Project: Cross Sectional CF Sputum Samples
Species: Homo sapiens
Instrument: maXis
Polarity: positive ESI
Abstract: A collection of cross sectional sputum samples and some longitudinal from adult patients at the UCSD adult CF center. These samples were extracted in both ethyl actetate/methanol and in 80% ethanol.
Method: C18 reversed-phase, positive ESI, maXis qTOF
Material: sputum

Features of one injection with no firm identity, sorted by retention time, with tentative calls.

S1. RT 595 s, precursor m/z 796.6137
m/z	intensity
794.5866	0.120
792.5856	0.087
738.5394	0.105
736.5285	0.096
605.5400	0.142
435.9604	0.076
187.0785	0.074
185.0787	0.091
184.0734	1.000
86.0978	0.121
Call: No annotation.

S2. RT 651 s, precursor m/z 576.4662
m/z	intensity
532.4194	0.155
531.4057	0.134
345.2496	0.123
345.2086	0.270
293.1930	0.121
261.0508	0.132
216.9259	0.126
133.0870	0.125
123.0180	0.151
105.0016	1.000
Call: Tentative composition C32H66NO5S+.

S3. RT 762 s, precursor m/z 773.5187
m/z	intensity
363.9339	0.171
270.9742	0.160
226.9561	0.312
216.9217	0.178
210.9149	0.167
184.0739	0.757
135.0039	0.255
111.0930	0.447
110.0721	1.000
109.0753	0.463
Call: Fragments with one fitting formula: 109.0753 C6H9N2+.
